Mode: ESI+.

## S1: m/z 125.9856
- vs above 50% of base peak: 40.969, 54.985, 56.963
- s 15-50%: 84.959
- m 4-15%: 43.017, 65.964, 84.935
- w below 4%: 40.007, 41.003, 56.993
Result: Reads as inorganic or metal-containing ion. (p = 0.80). tR 3.9 min.

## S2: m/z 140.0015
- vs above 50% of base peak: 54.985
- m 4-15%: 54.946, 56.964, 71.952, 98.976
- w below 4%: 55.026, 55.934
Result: Reads as inorganic or metal-containing ion. A better scan would help confirm this. (p = 0.78). tR 3.9 min.

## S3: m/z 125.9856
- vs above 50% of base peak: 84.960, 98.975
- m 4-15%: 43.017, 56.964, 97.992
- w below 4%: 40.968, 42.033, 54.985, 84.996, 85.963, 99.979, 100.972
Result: Reads as inorganic or metal-containing ion. (p = 0.80). tR 3.9 min.

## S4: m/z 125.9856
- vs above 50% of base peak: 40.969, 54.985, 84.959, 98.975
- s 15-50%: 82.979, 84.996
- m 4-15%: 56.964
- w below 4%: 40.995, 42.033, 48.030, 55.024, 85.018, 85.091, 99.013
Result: Reads as inorganic or metal-containing ion. (p = 0.80). tR 3.9 min.

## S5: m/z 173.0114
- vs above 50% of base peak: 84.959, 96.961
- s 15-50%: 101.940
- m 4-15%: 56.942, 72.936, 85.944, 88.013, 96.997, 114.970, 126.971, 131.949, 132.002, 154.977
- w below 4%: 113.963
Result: Reads as inorganic or metal-containing ion. (p = 0.80). tR 3.9 min.

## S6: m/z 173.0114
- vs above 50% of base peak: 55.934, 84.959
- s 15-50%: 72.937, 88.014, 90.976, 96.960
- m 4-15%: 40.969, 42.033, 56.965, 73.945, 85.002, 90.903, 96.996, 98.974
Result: Reads as inorganic or metal-containing ion. (p = 0.80). tR 3.9 min.

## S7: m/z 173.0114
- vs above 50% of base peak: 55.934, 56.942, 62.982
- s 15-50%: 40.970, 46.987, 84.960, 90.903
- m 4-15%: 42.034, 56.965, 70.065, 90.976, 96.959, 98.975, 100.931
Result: Reads as inorganic or metal-containing ion. (p = 0.80). tR 3.9 min.

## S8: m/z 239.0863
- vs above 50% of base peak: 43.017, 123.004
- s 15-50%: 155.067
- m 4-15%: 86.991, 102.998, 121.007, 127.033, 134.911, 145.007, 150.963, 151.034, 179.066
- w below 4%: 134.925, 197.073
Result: Mass differences fit C2H4O2 to 179.066. Fragments with one fitting formula: 43.017 C2H3O+. tR 4.0 min.

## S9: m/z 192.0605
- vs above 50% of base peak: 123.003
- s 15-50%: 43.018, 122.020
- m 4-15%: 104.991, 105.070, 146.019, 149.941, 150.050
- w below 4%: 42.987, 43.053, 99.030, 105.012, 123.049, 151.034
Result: Mass differences fit C2H2O to 150.050, C2H6O to 146.019. Fragments with one fitting formula: 105.070 C8H9+. tR 4.0 min.

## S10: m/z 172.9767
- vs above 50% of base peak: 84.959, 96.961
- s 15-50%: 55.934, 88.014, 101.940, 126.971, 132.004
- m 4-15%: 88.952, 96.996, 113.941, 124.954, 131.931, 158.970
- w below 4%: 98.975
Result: Reads as inorganic or metal-containing ion. (p = 0.80). tR 4.0 min.

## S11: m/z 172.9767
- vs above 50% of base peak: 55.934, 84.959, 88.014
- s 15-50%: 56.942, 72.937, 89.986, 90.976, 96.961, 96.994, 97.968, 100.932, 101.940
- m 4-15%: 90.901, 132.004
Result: Reads as inorganic or metal-containing ion. (p = 0.65). tR 4.0 min.

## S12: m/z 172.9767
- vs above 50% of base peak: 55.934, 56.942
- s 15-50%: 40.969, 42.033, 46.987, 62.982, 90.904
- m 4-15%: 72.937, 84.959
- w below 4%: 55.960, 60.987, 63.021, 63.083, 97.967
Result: Reads as inorganic or metal-containing ion. (p = 0.80). tR 4.0 min.

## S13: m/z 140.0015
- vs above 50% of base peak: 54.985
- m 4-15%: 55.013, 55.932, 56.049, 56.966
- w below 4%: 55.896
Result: Reads as inorganic or metal-containing ion. A better scan would help confirm this. (p = 0.78). tR 4.0 min.

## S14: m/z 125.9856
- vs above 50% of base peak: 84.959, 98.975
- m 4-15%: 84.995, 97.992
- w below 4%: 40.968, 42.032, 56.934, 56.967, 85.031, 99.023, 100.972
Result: Reads as inorganic or metal-containing ion. (p = 0.80). tR 4.0 min.

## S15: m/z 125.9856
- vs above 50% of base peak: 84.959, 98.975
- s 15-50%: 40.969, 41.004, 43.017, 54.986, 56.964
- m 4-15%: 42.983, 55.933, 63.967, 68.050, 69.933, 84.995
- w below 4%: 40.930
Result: Reads as inorganic or metal-containing ion. (p = 0.80). tR 4.0 min.

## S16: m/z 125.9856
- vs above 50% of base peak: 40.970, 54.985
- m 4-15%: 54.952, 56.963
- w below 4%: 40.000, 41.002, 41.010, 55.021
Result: Reads as inorganic or metal-containing ion. (p = 0.80). tR 4.0 min.

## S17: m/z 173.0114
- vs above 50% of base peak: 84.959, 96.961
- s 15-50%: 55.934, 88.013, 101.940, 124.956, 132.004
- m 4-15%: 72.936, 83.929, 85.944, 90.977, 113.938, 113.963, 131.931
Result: Reads as inorganic or metal-containing ion. (p = 0.80). tR 4.0 min.

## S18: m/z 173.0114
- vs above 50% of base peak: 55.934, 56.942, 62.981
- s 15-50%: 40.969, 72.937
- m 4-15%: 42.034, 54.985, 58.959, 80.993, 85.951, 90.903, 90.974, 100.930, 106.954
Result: Reads as inorganic or metal-containing ion. (p = 0.80). tR 4.0 min.

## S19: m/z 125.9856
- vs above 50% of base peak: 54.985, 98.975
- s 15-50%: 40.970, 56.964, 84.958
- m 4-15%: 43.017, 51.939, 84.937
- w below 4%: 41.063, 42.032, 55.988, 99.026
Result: Reads as inorganic or metal-containing ion. A better scan would help confirm this. (p = 0.78). tR 4.0 min.

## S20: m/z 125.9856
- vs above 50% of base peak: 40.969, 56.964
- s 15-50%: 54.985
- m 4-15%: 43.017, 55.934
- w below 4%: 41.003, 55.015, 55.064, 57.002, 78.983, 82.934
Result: Reads as inorganic or metal-containing ion. (p = 0.80). tR 4.0 min.

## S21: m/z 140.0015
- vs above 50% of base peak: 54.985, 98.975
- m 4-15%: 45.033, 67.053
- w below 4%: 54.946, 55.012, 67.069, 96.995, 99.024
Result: Reads as inorganic or metal-containing ion. A better scan would help confirm this. (p = 0.78). tR 4.0 min.

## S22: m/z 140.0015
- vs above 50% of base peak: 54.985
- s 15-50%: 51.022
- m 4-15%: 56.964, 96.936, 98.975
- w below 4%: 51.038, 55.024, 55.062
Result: Likely calcium adduct ion: CaC4H6NO2+. (p = 0.53). tR 4.0 min.

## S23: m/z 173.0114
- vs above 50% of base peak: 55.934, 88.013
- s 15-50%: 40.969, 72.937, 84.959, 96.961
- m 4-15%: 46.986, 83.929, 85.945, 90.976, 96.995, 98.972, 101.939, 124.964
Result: Reads as inorganic or metal-containing ion. (p = 0.80). tR 4.0 min.

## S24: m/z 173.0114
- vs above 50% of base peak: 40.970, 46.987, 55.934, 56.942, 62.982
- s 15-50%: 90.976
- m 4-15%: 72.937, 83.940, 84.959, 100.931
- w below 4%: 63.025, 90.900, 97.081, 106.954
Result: Reads as inorganic or metal-containing ion. (p = 0.80). tR 4.0 min.

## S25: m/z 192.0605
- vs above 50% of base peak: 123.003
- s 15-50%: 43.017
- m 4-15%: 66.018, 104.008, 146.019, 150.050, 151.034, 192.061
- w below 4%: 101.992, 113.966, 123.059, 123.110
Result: Mass differences fit C2H6O to 146.019. tR 4.0 min.

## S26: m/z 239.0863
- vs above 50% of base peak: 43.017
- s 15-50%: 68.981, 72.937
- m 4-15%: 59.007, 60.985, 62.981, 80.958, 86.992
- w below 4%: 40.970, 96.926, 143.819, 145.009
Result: Fragments with one fitting formula: 43.017 C2H3O+. Ranked ion formulas (unconfirmed): C7H15N2O7+ (score 0.11, explains 29%). tR 4.0 min.

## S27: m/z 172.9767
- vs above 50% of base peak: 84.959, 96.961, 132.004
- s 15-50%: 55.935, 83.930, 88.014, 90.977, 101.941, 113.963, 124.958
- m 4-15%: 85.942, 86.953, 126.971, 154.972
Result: Reads as inorganic or metal-containing ion. A better scan would help confirm this. (p = 0.78). tR 4.0 min.

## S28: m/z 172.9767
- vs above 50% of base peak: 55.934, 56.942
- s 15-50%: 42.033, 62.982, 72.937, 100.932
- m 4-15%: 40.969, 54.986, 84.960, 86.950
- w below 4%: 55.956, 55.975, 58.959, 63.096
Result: Reads as inorganic or metal-containing ion. (p = 0.80). tR 4.0 min.

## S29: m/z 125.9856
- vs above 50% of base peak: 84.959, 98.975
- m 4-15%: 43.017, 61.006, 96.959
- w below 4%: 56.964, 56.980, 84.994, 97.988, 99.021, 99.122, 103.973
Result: Reads as inorganic or metal-containing ion. (p = 0.80). tR 4.0 min.

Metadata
Organism: Aspergillus section Flavi
Mass spectrometer: Agilent Quadrupole Time-of-Flight LC/MS
Extract: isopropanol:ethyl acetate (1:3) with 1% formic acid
Medium: Czapek yeast agar (CYA)
Material: agar culture plugs
Time: 7 days
Project: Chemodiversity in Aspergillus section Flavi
